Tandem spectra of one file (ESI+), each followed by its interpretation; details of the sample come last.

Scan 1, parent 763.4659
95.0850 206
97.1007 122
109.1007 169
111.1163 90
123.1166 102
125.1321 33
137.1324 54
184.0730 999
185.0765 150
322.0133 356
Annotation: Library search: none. No confident formula. Low-mass fragments fit 137.1324 C10H17+, 123.1166 C9H15+, 111.1163 C8H15+, 109.1007 C8H13+, 97.1007 C7H13+, 95.0850 C7H11+. Observed at 64.2 min.

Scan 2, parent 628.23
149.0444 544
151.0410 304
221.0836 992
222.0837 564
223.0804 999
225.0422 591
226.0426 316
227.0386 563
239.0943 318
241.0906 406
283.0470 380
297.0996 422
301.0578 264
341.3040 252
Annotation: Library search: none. No confident formula. Observed at 62.7 min.

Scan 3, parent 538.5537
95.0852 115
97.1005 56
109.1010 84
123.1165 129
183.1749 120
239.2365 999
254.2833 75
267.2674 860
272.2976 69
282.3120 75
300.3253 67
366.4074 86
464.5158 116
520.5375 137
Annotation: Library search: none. No confident formula. Low-mass fragments fit 123.1165 C9H15+, 109.1010 C8H13+, 97.1005 C7H13+, 95.0852 C7H11+. Observed at 62.5 min.

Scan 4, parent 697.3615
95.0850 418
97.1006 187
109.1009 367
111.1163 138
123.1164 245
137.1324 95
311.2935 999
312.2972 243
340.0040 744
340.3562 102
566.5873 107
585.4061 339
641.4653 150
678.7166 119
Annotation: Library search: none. No confident formula. Low-mass fragments fit 137.1324 C10H17+, 123.1164 C9H15+, 111.1163 C8H15+, 109.1009 C8H13+, 97.1006 C7H13+, 95.0850 C7H11+. Observed at 62.3 min.

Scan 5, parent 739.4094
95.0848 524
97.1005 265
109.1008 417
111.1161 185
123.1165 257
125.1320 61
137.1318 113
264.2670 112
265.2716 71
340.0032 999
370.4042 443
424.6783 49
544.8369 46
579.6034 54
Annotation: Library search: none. No confident formula. Low-mass fragments fit 137.1318 C10H17+, 125.1320 C9H17+, 123.1165 C9H15+, 111.1161 C8H15+, 109.1008 C8H13+, 97.1005 C7H13+, 95.0848 C7H11+. Observed at 64.1 min.

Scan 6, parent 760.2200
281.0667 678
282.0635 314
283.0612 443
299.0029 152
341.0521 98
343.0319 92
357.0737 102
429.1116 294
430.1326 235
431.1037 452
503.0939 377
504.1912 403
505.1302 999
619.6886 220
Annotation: Likely siloxane background ion. A better scan would help confirm this. Observed at 64.3 min.

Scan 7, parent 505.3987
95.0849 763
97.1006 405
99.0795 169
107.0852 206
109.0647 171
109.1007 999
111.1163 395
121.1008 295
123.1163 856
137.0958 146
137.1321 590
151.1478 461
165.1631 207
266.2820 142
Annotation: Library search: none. No confident formula. Low-mass fragments fit 165.1631 C12H21+, 151.1478 C11H19+, 137.1321 C10H17+, 137.0958 C9H13O+, 123.1163 C9H15+, 121.1008 C9H13+, 111.1163 C8H15+, 109.1007 C8H13+, 109.0647 C7H9O+, 107.0852 C8H11+, 97.1006 C7H13+, 95.0849 C7H11+. Observed at 60.9 min.

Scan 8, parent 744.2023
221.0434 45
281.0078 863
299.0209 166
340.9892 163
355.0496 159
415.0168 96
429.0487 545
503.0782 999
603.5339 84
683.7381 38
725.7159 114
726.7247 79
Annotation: Likely siloxane background ion. A better scan would help confirm this. Observed at 63.6 min.

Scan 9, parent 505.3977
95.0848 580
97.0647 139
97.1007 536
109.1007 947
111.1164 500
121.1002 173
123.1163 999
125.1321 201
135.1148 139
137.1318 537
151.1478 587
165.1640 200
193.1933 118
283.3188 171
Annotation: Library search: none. No confident formula. Low-mass fragments fit 165.1640 C12H21+, 151.1478 C11H19+, 137.1318 C10H17+, 125.1321 C9H17+, 123.1163 C9H15+, 121.1002 C9H13+, 111.1164 C8H15+, 109.1007 C8H13+, 97.1007 C7H13+, 97.0647 C6H9O+, 95.0848 C7H11+. Observed at 63.4 min.

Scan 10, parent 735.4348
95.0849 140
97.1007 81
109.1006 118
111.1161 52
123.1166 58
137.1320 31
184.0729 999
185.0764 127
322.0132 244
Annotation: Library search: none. No confident formula. Low-mass fragments fit 123.1166 C9H15+, 111.1161 C8H15+, 109.1006 C8H13+, 97.1007 C7H13+, 95.0849 C7H11+. Observed at 61.9 min.

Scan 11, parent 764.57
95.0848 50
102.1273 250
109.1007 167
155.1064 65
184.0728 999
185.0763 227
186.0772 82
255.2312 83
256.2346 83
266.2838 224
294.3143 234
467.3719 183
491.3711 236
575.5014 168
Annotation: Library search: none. No confident formula. Low-mass fragments fit 155.1064 C9H15O2+, 109.1007 C8H13+, 102.1273 C6H16N+, 95.0848 C7H11+. Observed at 62.6 min.

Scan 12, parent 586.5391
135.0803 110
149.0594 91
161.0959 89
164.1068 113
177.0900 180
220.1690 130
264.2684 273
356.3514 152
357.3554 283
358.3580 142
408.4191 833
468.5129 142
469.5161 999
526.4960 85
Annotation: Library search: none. No confident formula. Low-mass fragments fit 164.1068 C10H14NO+, 135.0803 C9H11O+. Observed at 62.2 min.

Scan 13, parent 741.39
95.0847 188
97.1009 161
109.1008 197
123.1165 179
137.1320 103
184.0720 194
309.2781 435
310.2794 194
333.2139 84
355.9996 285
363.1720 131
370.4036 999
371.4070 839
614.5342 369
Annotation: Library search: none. No confident formula. Low-mass fragments fit 137.1320 C10H17+, 123.1165 C9H15+, 109.1008 C8H13+, 97.1009 C7H13+, 95.0847 C7H11+. Observed at 63.2 min.

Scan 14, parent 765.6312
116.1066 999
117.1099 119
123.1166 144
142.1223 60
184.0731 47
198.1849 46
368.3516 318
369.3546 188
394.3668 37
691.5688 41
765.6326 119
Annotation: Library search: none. No confident formula. Low-mass fragments fit 142.1223 C8H16NO+, 123.1166 C9H15+, 116.1066 C6H14NO+. Observed at 61.7 min.

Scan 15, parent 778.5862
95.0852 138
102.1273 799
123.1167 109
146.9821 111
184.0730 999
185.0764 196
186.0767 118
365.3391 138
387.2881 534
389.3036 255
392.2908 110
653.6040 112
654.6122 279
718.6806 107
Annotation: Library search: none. No confident formula. Low-mass fragments fit 123.1167 C9H15+, 102.1273 C6H16N+, 95.0852 C7H11+. Observed at 62.9 min.

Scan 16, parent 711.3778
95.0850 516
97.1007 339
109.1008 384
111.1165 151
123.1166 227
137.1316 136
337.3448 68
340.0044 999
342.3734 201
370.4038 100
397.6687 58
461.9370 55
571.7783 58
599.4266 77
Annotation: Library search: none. No confident formula. Low-mass fragments fit 137.1316 C10H17+, 123.1166 C9H15+, 111.1165 C8H15+, 109.1008 C8H13+, 97.1007 C7H13+, 95.0850 C7H11+. Observed at 61.7 min.

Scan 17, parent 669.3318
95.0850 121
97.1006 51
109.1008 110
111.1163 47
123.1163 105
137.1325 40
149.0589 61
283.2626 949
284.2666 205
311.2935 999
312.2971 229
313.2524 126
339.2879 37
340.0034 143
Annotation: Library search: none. No confident formula. Low-mass fragments fit 123.1163 C9H15+, 109.1008 C8H13+, 97.1006 C7H13+, 95.0850 C7H11+. Observed at 60.9 min.

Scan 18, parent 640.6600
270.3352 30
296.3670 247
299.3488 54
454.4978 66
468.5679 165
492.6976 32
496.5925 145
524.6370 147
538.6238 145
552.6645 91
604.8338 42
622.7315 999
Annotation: Likely inorganic or metal-containing ion. Observed at 63.6 min.

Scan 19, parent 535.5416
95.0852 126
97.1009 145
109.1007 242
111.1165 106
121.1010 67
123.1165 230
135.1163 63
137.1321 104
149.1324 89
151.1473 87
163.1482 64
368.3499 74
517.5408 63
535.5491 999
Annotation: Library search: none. No confident formula. Low-mass fragments fit 163.1482 C12H19+, 151.1473 C11H19+, 149.1324 C11H17+, 137.1321 C10H17+, 135.1163 C10H15+, 123.1165 C9H15+, 121.1010 C9H13+, 111.1165 C8H15+, 109.1007 C8H13+, 97.1009 C7H13+, 95.0852 C7H11+. Observed at 63.9 min.

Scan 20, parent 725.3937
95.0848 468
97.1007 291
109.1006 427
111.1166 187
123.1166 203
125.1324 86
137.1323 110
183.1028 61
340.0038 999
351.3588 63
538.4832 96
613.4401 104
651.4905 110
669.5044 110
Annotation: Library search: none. No confident formula. Low-mass fragments fit 137.1323 C10H17+, 125.1324 C9H17+, 123.1166 C9H15+, 111.1166 C8H15+, 109.1006 C8H13+, 97.1007 C7H13+, 95.0848 C7H11+. Observed at 64.0 min.

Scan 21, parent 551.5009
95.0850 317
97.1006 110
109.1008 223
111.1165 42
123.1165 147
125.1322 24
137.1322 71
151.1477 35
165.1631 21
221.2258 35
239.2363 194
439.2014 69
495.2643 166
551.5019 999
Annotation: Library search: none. No confident formula. Low-mass fragments fit 165.1631 C12H21+, 151.1477 C11H19+, 137.1322 C10H17+, 125.1322 C9H17+, 123.1165 C9H15+, 111.1165 C8H15+, 109.1008 C8H13+, 97.1006 C7H13+, 95.0850 C7H11+. Observed at 62.1 min.

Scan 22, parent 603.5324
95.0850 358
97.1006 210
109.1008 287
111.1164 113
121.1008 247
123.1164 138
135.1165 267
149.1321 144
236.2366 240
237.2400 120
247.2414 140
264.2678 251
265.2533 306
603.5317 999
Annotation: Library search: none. No confident formula. Low-mass fragments fit 149.1321 C11H17+, 135.1165 C10H15+, 123.1164 C9H15+, 121.1008 C9H13+, 111.1164 C8H15+, 109.1008 C8H13+, 97.1006 C7H13+, 95.0850 C7H11+. Observed at 62.8 min.

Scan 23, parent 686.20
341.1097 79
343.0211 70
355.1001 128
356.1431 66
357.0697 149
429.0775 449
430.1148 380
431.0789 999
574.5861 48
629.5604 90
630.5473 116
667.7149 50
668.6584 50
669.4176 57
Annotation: Likely siloxane background ion. A better scan would help confirm this. Observed at 63.0 min.

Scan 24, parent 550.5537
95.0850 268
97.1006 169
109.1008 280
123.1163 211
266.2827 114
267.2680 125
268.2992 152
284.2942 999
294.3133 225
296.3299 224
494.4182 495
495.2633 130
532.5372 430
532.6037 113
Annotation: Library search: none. No confident formula. Low-mass fragments fit 123.1163 C9H15+, 109.1008 C8H13+, 97.1006 C7H13+, 95.0850 C7H11+. Observed at 62.7 min.

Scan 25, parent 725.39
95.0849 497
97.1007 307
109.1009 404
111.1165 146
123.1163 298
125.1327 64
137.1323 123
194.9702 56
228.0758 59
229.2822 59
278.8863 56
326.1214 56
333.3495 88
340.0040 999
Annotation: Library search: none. No confident formula. Low-mass fragments fit 137.1323 C10H17+, 125.1327 C9H17+, 123.1163 C9H15+, 111.1165 C8H15+, 109.1009 C8H13+, 97.1007 C7H13+, 95.0849 C7H11+. Observed at 63.0 min.

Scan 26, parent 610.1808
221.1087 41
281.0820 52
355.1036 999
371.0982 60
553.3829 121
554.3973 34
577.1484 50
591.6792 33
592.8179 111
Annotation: Likely siloxane background ion. A better scan would help confirm this. Observed at 60.7 min.

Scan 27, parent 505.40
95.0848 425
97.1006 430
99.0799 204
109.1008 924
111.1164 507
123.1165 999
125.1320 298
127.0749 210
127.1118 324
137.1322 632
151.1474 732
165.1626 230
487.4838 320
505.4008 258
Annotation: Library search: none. No confident formula. Low-mass fragments fit 165.1626 C12H21+, 151.1474 C11H19+, 137.1322 C10H17+, 127.1118 C8H15O+, 127.0749 C7H11O2+, 125.1320 C9H17+, 123.1165 C9H15+, 111.1164 C8H15+, 109.1008 C8H13+, 99.0799 C6H11O+, 97.1006 C7H13+, 95.0848 C7H11+. Observed at 61.9 min.

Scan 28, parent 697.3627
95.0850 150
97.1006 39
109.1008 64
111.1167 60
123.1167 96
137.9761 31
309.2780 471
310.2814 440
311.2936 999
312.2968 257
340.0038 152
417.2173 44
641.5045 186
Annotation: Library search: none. No confident formula. Low-mass fragments fit 123.1167 C9H15+, 111.1167 C8H15+, 109.1008 C8H13+, 95.0850 C7H11+. Observed at 63.8 min.

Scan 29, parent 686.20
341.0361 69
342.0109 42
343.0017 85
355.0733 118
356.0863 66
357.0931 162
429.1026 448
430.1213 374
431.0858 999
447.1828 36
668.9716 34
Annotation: Likely siloxane background ion. A better scan would help confirm this. Observed at 62.0 min.

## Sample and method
Organism or sample type: Homo sapiens
Acquired on: LTQ Orbitrap Velos
Treatment: mock infection
Material: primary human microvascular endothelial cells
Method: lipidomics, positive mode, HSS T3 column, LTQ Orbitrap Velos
Extract: MPLEx chloroform phase (lipids)
Time: 48 h
Data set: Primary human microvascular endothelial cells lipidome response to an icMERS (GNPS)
